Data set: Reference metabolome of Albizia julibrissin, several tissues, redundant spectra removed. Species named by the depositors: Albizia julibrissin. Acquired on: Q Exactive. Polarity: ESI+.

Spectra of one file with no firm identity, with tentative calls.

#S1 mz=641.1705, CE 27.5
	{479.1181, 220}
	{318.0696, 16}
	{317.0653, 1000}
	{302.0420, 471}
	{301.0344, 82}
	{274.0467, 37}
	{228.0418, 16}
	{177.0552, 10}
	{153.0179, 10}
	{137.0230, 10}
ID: Ion C28H33O17+, likely [M+H]+ of C28H32O17; structure open. Estimated probability 0.96.
Candidates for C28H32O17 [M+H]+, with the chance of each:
- 30% Isorhamnetin 3-gentiobioside, COc1cc(-c2oc3cc(O)cc(O)c3c(=O)c2OC2OC(COC3OC(CO)C(O)C(O)C3O)C(O)C(O)C2O)ccc1O
- 9% Isorhamnetin 3-sophoroside, COc1cc(-c2oc3cc(O)cc(O)c3c(=O)c2OC2OC(CO)C(O)C(O)C2OC2OC(CO)C(O)C(O)C2O)ccc1O
- 3% RH-Mpap, COc1cc(O)c2c(=O)c(OC3OC(CO)C(O)C(O)C3OC3OC(CO)C(O)C(O)C3O)c(-c3ccc(O)c(O)c3)oc2c1
- 58% not listed
Assigned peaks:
- m/z 301.0344 C15H9O7+
- m/z 302.0420 C15H10O7+•
- m/z 317.0653 C16H13O7+
- m/z 479.1181 C22H23O12+

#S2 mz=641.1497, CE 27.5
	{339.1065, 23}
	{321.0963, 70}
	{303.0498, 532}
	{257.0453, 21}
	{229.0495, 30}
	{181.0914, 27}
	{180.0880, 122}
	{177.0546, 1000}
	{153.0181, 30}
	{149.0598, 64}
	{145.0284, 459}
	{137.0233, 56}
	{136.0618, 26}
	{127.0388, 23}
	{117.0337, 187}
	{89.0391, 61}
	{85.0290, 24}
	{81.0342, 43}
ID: Tentatively Quercetin-3-O-(6"-feruloyl)-.beta.-galactopyranoside, COc1cc(C=CC(=O)OCC2OC(Oc3c(-c4ccc(O)c(O)c4)oc4cc(O)cc(O)c4c3=O)C(O)C(O)C2O)ccc1O or a related isomer (C31H28O15, [M+H]+). Likely class: Flavonoids. Estimated probability 0.52.
Candidates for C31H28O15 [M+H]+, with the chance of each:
- 15% Quercetin-3-O-(6"-feruloyl)-.beta.-galactopyranoside, COc1cc(C=CC(=O)OCC2OC(Oc3c(-c4ccc(O)c(O)c4)oc4cc(O)cc(O)c4c3=O)C(O)C(O)C2O)ccc1O
- 85% not listed
Assigned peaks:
- m/z 81.0342 C5H5O+
- m/z 89.0391 C7H5+
- m/z 117.0337 C8H5O+
- m/z 137.0233 C7H5O3+
- m/z 145.0284 C9H5O2+
- m/z 149.0598 C9H9O2+
- m/z 177.0546 C10H9O3+
- m/z 303.0498 C15H11O7+
- m/z 321.0963 C16H17O7+

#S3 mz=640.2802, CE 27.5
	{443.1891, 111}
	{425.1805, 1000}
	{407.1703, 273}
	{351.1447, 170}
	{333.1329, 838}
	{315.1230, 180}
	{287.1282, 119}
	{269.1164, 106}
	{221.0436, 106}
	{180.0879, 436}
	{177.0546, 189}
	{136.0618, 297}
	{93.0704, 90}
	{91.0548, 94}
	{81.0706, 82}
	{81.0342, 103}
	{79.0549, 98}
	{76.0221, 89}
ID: Ion C27H46NO16+, likely [M+NH4]+ of C27H42O16; structure open.

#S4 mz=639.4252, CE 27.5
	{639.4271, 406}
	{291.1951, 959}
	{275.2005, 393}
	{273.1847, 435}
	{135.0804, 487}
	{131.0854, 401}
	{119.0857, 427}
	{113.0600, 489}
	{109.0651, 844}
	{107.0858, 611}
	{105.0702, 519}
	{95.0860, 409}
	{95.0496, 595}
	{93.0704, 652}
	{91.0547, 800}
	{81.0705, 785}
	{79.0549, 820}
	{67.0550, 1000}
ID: Fragments with one fitting formula: 135.0804 C9H11O+, 131.0854 C10H11+, 119.0857 C9H11+, 113.0600 C6H9O2+, 109.0651 C7H9O+, 107.0858 C8H11+, 105.0702 C8H9+, 95.0860 C7H11+, 95.0496 C6H7O+, 93.0704 C7H9+, 91.0547 C7H7+. Possible markers: 91.0547 (benzyl or tropylium).

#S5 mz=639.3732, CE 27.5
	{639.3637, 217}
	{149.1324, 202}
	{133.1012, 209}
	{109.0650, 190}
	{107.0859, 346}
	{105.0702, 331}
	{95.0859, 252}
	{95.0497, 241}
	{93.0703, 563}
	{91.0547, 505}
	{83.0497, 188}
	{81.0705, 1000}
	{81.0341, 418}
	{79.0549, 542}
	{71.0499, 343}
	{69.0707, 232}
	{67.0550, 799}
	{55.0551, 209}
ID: Fragments with one fitting formula: 149.1324 C11H17+, 133.1012 C10H13+, 109.0650 C7H9O+, 107.0859 C8H11+, 105.0702 C8H9+, 95.0859 C7H11+, 95.0497 C6H7O+, 93.0703 C7H9+, 91.0547 C7H7+, 83.0497 C5H7O+. Possible markers: 91.0547 (benzyl or tropylium).

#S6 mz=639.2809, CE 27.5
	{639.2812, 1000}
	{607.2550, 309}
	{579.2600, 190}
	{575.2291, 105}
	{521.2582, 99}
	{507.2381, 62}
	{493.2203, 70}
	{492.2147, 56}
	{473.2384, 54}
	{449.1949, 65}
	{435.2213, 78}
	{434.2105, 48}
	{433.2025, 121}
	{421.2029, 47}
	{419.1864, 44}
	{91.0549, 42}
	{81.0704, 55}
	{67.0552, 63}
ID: Best ion formula, uncertain: C36H39N4O7+. Estimated probability 0.63.
Candidates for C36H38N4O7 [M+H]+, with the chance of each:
- 6% CCC1=C(C)C2=NC1=CC1=NC3=C(C4=NC(=CC5=NC(=C2)C(C)=C5C)C(C)C4CCC(=O)OC)C(OC)(C(=O)OC)OC(=O)C3=C1C (in silico)
- 4% C=CC1=C(C)C2=CC3=NC(=C(C)C3=CO)C=C3NC(=C(CC(=O)OC)C4=NC(=CC1=N2)C(C)=C4C(=O)OC)C(CCC(=O)OC)C3C
- 90% not listed
Assigned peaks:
- m/z 67.0552 C5H7+
- m/z 81.0704 C6H9+
- m/z 91.0549 C7H7+
- m/z 421.2029 C27H25N4O+
- m/z 473.2384 C24H33N4O6+
- m/z 493.2203 C27H31N3O6+•
- m/z 575.2291 C34H31N4O5+
- m/z 579.2600 C34H35N4O5+
- m/z 607.2550 C35H35N4O6+
- m/z 639.2812 precursor

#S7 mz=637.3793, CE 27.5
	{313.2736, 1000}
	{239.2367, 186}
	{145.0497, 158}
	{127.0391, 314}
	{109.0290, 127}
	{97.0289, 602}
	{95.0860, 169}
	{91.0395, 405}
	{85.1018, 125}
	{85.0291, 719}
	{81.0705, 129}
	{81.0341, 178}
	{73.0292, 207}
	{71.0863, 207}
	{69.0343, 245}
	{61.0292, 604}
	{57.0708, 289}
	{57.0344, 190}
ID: Best ion formula, uncertain: C31H57O13+.
Assigned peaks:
- m/z 57.0344 C3H5O+
- m/z 57.0708 C4H9+
- m/z 61.0292 C2H5O2+
- m/z 69.0343 C4H5O+
- m/z 71.0863 C5H11+
- m/z 73.0292 C3H5O2+
- m/z 81.0341 C5H5O+
- m/z 81.0705 C6H9+
- m/z 85.0291 C4H5O2+
- m/z 85.1018 C6H13+
- m/z 91.0395 C3H7O3+
- m/z 95.0860 C7H11+
- m/z 97.0289 C5H5O2+
- m/z 109.0290 C6H5O2+
- m/z 127.0391 C6H7O3+
- m/z 145.0497 C6H9O4+
- m/z 239.2367 C16H31O+
- m/z 313.2736 C19H37O3+

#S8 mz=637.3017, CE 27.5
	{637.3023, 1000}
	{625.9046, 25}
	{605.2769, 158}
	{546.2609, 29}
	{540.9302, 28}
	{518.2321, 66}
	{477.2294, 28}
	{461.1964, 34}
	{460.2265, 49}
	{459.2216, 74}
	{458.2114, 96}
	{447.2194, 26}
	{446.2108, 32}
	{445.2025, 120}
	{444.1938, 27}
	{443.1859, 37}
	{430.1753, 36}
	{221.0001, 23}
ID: Ion C37H41N4O6+, likely [M+H]+ of C37H40N4O6; structure open. Estimated probability 0.87.
Candidates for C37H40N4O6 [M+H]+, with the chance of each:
- 17% C=CC1=C(C)C2=CC3=NC(=C(CC(=O)OC)C4=NC(=CC5=NC(=CC1=N2)C(C)=C5CC)C(C)=C4C(=O)OC)C(CCC(=O)OC)C3C
- 9% C=Cc1c2[nH]c(c1C)C=C1NC(=C3c4[nH]c(c(C)c4C(=O)C3C(=O)OC)C=c3[nH]c(c(C=O)c3CC)=C2)C(CCC(=O)OCC)C1C
- 74% not listed
Assigned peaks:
- m/z 430.1753 C25H24N3O4+
- m/z 446.2108 C31H28NO2+
- m/z 458.2114 C32H28NO2+
- m/z 460.2265 C32H30NO2+
- m/z 477.2294 C30H29N4O2+
- m/z 518.2321 C34H32NO4+
- m/z 546.2609 C31H36N3O6+
- m/z 605.2769 C36H37N4O5+
- m/z 637.3023 precursor

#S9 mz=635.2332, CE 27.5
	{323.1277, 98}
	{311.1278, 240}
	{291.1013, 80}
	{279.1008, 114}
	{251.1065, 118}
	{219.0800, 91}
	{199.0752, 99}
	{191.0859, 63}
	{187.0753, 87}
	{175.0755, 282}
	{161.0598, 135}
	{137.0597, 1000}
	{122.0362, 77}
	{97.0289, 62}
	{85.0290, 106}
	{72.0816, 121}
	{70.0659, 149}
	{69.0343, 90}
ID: Neutral losses: C12H20O10 to 311.1278. Fragments with one fitting formula: 137.0597 C8H9O2+, 97.0289 C5H5O2+, 85.0290 C4H5O2+.

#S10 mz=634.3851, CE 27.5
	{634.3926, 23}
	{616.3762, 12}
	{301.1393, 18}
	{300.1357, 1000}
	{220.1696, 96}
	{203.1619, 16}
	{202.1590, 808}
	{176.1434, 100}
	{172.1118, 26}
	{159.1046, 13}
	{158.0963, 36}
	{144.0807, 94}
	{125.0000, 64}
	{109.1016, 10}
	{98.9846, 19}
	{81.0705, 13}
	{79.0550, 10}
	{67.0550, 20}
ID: Tentative formulas, best first: C35H57NO7P+ 0.58. The first would be C35H56NO7P as [M+H]+. Assuming C35H57NO7P+: peaks explained: 300.1357 C14H23NO4P+, 220.1696 C14H22NO+, 202.1590 C14H20N+, 176.1434 C12H18N+, 144.0807 C10H10N+, 125.0000 C2H6O4P+.

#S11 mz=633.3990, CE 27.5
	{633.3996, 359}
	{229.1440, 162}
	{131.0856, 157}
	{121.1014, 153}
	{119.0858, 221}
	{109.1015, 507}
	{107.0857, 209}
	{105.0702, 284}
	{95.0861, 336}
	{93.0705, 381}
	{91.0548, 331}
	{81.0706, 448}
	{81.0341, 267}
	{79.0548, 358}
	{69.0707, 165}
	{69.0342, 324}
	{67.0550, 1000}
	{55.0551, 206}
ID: Fragments with one fitting formula: 131.0856 C10H11+, 121.1014 C9H13+, 119.0858 C9H11+, 109.1015 C8H13+, 107.0857 C8H11+, 105.0702 C8H9+, 95.0861 C7H11+, 91.0548 C7H7+. Possible markers: 91.0548 (benzyl or tropylium).

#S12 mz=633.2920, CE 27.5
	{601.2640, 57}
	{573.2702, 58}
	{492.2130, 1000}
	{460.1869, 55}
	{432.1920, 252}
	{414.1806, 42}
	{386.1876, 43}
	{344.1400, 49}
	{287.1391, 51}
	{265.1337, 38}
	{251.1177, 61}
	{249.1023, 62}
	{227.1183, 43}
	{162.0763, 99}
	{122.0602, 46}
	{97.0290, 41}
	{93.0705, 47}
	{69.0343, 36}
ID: Ion C34H41N4O8+, likely [M+H]+ of C34H40N4O8; structure open. Likely class: Tetrapyrroles and derivatives. Estimated probability 0.76.
Candidates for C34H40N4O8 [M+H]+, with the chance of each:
- 15% C=CC1=C(C)C(CC2=NC(=C3c4[nH]c(CC5NC(=O)C(C)=C5CCO)c(C)c4C(=O)C3C(=O)OC)C(CCC(=O)O)C2C)NC1=O (in silico)
- 3% COC(=O)C1C(=O)c2c([nH]c(Cc3[nH]c(C=O)c(C)c3CCO)c2C)C1=C1N=C(CC2NC(=O)C(C)=C2C)C(C)C1CCC(=O)O (in silico)
- 82% not listed
Assigned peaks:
- m/z 93.0705 C7H9+
- m/z 97.0290 C5H5O2+
- m/z 122.0602 C7H8NO+
- m/z 162.0763 C6H12NO4+
- m/z 227.1183 C14H15N2O+
- m/z 249.1023 C16H13N2O+
- m/z 251.1177 C16H15N2O+
- m/z 287.1391 C16H19N2O3+
- m/z 344.1400 C21H18N3O2+
- m/z 414.1806 C25H24N3O3+
- m/z 432.1920 C25H26N3O4+
- m/z 460.1869 C26H26N3O5+
- m/z 492.2130 C27H30N3O6+
- m/z 573.2702 C32H37N4O6+

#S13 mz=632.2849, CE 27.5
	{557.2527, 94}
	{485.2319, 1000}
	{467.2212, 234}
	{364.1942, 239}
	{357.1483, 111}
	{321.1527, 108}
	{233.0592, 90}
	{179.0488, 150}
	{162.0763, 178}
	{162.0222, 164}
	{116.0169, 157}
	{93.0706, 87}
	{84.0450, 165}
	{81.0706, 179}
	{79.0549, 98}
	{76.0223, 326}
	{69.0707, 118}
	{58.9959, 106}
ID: Fragments with one fitting formula: 162.0763 C6H12NO4+.

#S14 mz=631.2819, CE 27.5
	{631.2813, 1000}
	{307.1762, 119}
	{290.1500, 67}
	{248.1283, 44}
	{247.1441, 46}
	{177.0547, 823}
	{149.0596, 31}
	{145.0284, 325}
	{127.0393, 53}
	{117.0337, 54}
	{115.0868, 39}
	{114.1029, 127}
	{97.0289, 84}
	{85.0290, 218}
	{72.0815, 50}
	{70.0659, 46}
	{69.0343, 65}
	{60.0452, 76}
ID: Tentative formulas, best first: C27H43N4O13+ 0.48. Neutral losses: C12H20O10 to 307.1762. Fragments with one fitting formula: 127.0393 C6H7O3+, 114.1029 C5H12N3+, 97.0289 C5H5O2+.

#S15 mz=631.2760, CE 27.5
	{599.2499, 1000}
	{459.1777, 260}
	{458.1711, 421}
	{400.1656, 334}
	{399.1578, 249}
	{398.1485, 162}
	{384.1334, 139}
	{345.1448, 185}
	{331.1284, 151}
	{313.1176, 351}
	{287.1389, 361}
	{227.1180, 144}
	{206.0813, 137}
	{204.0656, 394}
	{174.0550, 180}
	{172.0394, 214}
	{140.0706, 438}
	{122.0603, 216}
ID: Tentatively C=CC1=C(C)C(=Cc2[nH]c(C3c4[nH]c(CC5NC(=O)C(C)=C5CCO)c(C)c4C(=O)C3C(=O)OC)c(CCC(=O)O)c2C)NC1=O or a related isomer (C34H38N4O8, [M+H]+). Estimated probability 0.51.
Candidates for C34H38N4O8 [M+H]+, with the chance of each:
- 38% C=CC1=C(C)C(=Cc2[nH]c(C3c4[nH]c(CC5NC(=O)C(C)=C5CCO)c(C)c4C(=O)C3C(=O)OC)c(CCC(=O)O)c2C)NC1=O
- 6% C=CC1=C(C)C(c2[nH]c(C3c4[nH]c(Cc5[nH]c(C=O)c(C)c5CCO)c(C)c4C(=O)C3C(=O)OC)c(CCC(=O)O)c2C)NC1=O
- 56% not listed
Assigned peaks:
- m/z 122.0603 C7H8NO+
- m/z 140.0706 C7H10NO2+
- m/z 172.0394 C10H6NO2+
- m/z 174.0550 C10H8NO2+
- m/z 204.0656 C11H10NO3+
- m/z 206.0813 C11H12NO3+
- m/z 227.1180 C14H15N2O+
- m/z 287.1389 C16H19N2O3+
- m/z 313.1176 C17H17N2O4+
- m/z 331.1284 C17H19N2O5+
- m/z 345.1448 C18H21N2O5+
- m/z 384.1334 C23H18N3O3+
- m/z 398.1485 C21H22N2O6+•
- m/z 399.1578 C24H21N3O3+•
- m/z 400.1656 C24H22N3O3+
- m/z 458.1711 C26H24N3O5+
- m/z 459.1777 C23H27N2O8+
- m/z 599.2499 C33H35N4O7+

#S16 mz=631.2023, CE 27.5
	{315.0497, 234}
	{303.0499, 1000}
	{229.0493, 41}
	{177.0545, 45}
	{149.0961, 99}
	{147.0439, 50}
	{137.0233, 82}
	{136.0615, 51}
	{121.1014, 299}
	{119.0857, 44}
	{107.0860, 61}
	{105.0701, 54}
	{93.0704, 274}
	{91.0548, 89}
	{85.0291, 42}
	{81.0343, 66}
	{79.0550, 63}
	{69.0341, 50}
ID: Tentatively Cypellogin A, CC(C)(O)C1CC=C(C(=O)OCC2OC(Oc3c(-c4ccc(O)c(O)c4)oc4cc(O)cc(O)c4c3=O)C(O)C(O)C2O)CC1 or a related isomer (C31H34O14, [M+H]+). Estimated probability 0.52.
Candidates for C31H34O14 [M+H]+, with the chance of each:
- 14% Cypellogin A, CC(C)(O)C1CC=C(C(=O)OCC2OC(Oc3c(-c4ccc(O)c(O)c4)oc4cc(O)cc(O)c4c3=O)C(O)C(O)C2O)CC1
- 5% C=CC(C)(O)CCC=C(C)C(=O)OCC1OC(Oc2c(-c3ccc(O)c(O)c3)oc3cc(O)cc(O)c3c2=O)C(O)C(O)C1O (in silico)
- 81% not listed
Assigned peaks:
- m/z 69.0341 C4H5O+
- m/z 79.0550 C6H7+
- m/z 81.0343 C5H5O+
- m/z 85.0291 C4H5O2+
- m/z 91.0548 C7H7+
- m/z 93.0704 C7H9+
- m/z 105.0701 C8H9+
- m/z 107.0860 C8H11+
- m/z 119.0857 C9H11+
- m/z 121.1014 C9H13+
- m/z 137.0233 C7H5O3+
- m/z 147.0439 C9H7O2+
- m/z 149.0961 C10H13O+
- m/z 177.0545 C10H9O3+
- m/z 229.0493 C13H9O4+
- m/z 303.0499 C15H11O7+
- m/z 315.0497 C16H11O7+

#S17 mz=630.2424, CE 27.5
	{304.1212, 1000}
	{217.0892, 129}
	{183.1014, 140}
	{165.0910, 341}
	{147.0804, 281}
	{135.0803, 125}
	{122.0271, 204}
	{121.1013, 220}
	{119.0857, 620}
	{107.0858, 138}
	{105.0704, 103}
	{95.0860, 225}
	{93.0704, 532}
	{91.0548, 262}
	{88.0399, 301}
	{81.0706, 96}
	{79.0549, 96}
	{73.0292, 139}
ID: Tentative formulas, best first: C25H44NO15S+ 0.11. Fragments with one fitting formula: 135.0803 C9H11O+, 121.1013 C9H13+, 119.0857 C9H11+, 107.0858 C8H11+, 105.0704 C8H9+, 95.0860 C7H11+, 93.0704 C7H9+, 91.0548 C7H7+, 88.0399 C3H6NO2+. Possible markers: 91.0548 (benzyl or tropylium).

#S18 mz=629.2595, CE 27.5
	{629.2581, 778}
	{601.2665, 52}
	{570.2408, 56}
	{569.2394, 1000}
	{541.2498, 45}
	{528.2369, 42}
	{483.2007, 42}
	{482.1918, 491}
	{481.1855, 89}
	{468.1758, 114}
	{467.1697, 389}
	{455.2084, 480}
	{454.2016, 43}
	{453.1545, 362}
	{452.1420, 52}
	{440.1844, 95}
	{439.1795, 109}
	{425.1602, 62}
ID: Best ion formula, uncertain: C34H37N4O8+. Estimated probability 0.56.
Assigned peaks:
- m/z 439.1795 C31H23N2O+
- m/z 453.1545 C25H25O8+
- m/z 454.2016 C29H28NO4+
- m/z 455.2084 C27H27N4O3+
- m/z 467.1697 C26H27O8+
- m/z 481.1855 C27H29O8+
- m/z 482.1918 C25H28N3O7+
- m/z 483.2007 C27H31O8+
- m/z 569.2394 C32H33N4O6+
- m/z 601.2665 C33H37N4O7+
- m/z 629.2581 precursor

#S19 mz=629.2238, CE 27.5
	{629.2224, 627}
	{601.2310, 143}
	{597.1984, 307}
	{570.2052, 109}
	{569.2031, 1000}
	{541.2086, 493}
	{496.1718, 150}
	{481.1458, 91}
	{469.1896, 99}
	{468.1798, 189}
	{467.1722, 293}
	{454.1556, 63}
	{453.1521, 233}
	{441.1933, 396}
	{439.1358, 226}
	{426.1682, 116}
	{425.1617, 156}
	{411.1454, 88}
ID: Best ion formula, uncertain: C33H33N4O9+. Estimated probability 0.59.
Assigned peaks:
- m/z 425.1617 C25H21N4O3+
- m/z 441.1933 C26H25N4O3+
- m/z 453.1521 C23H23N3O7+•
- m/z 467.1722 C27H23N4O4+
- m/z 468.1798 C29H26NO5+
- m/z 496.1718 C25H26N3O8+
- m/z 541.2086 C30H29N4O6+
- m/z 569.2031 C31H29N4O7+
- m/z 597.1984 C32H29N4O8+
- m/z 601.2310 C32H33N4O8+
- m/z 629.2224 precursor

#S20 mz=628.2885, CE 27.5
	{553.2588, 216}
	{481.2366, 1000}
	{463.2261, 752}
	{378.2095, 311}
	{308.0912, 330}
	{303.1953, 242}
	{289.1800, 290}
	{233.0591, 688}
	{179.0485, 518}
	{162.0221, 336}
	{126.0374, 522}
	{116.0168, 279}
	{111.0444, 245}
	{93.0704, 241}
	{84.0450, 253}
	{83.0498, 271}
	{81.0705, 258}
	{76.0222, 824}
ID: Fragments with one fitting formula: 111.0444 C6H7O2+, 93.0704 C7H9+.

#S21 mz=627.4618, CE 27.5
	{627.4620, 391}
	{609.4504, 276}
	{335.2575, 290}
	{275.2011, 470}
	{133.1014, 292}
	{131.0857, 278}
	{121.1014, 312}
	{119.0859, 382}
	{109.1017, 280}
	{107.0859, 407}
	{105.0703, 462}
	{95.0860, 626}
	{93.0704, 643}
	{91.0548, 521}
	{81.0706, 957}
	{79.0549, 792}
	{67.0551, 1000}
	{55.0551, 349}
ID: Best ion formula, uncertain: C39H63O6+.
Assigned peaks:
- m/z 55.0551 C4H7+
- m/z 67.0551 C5H7+
- m/z 79.0549 C6H7+
- m/z 81.0706 C6H9+
- m/z 91.0548 C7H7+
- m/z 93.0704 C7H9+
- m/z 95.0860 C7H11+
- m/z 105.0703 C8H9+
- m/z 107.0859 C8H11+
- m/z 109.1017 C8H13+
- m/z 119.0859 C9H11+
- m/z 121.1014 C9H13+
- m/z 131.0857 C10H11+
- m/z 133.1014 C10H13+
- m/z 275.2011 C18H27O2+
- m/z 335.2575 C21H35O3+
- m/z 609.4504 C39H61O5+
- m/z 627.4620 precursor

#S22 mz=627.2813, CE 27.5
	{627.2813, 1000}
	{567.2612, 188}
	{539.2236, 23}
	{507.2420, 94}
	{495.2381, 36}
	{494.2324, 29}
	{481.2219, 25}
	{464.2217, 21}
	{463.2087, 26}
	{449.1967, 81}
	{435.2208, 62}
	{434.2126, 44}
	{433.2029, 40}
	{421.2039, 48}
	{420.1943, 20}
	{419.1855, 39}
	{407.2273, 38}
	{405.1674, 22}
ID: Ion C35H39N4O7+, likely [M+H]+ of C35H38N4O7; structure open. Estimated probability 0.81.
Candidates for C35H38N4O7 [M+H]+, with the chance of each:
- 29% CCC1c2cc3[nH]c4c(c3C)C(=O)C(O)(C(=O)OC)c4c3nc(cc4[nH]c(cc(n2)C1C)c(C(C)=O)c4C)C(C)C3CCC(=O)O
- 3% CC(=O)c1c(C)c2[nH]c1=Cc1[nH]c(c(CCC(=O)O)c1C)C=c1[nH]c(c(CCC(=O)O)c1C)=Cc1[nH]c(c(C)c1CCC(=O)O)C=2 (in silico)
- 68% not listed
Assigned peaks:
- m/z 405.1674 C23H23N3O4+•
- m/z 419.1855 C26H27O5+
- m/z 433.2029 C28H25N4O+
- m/z 434.2126 C30H28NO2+
- m/z 435.2208 C30H29NO2+•
- m/z 464.2217 C31H30NO3+
- m/z 481.2219 C28H33O7+
- m/z 494.2324 C32H32NO4+
- m/z 507.2420 C33H33NO4+•
- m/z 567.2612 C33H35N4O5+
- m/z 627.2813 precursor

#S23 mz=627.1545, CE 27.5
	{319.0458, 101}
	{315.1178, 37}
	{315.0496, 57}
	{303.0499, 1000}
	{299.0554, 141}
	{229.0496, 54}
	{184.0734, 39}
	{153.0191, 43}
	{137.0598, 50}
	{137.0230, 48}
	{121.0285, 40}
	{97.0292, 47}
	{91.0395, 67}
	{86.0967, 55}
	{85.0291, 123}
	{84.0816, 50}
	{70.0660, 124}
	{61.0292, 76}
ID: Neutral losses: C12H20O10 to 303.0499. Fragments with one fitting formula: 91.0395 C3H7O3+, 86.0967 C5H12N+.

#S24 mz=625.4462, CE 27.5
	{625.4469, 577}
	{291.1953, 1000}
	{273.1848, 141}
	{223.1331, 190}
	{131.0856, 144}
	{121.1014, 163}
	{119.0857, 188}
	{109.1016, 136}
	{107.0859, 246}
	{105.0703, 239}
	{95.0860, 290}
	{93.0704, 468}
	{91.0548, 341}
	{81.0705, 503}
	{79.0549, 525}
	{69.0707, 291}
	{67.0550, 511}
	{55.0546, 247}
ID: Best ion formula, uncertain: C39H61O6+. Estimated probability 0.56.
Assigned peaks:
- m/z 55.0546 C4H7+
- m/z 67.0550 C5H7+
- m/z 69.0707 C5H9+
- m/z 79.0549 C6H7+
- m/z 81.0705 C6H9+
- m/z 91.0548 C7H7+
- m/z 93.0704 C7H9+
- m/z 95.0860 C7H11+
- m/z 105.0703 C8H9+
- m/z 107.0859 C8H11+
- m/z 109.1016 C8H13+
- m/z 119.0857 C9H11+
- m/z 121.1014 C9H13+
- m/z 131.0856 C10H11+
- m/z 223.1331 C13H19O3+
- m/z 273.1848 C18H25O2+
- m/z 291.1953 C18H27O3+
- m/z 625.4469 precursor

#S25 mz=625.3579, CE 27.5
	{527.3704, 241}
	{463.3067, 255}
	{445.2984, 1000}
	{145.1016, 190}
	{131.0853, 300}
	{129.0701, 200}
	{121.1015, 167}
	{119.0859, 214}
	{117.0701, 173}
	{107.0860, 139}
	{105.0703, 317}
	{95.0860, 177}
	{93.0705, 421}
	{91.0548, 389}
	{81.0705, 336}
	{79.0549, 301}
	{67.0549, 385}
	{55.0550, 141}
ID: The ion is C33H53O11+. Estimated probability 0.99.
Assigned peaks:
- m/z 55.0550 C4H7+
- m/z 67.0549 C5H7+
- m/z 79.0549 C6H7+
- m/z 81.0705 C6H9+
- m/z 91.0548 C7H7+
- m/z 93.0705 C7H9+
- m/z 95.0860 C7H11+
- m/z 105.0703 C8H9+
- m/z 107.0860 C8H11+
- m/z 117.0701 C9H9+
- m/z 119.0859 C9H11+
- m/z 121.1015 C9H13+
- m/z 129.0701 C10H9+
- m/z 131.0853 C10H11+
- m/z 145.1016 C11H13+
- m/z 463.3067 C27H43O6+
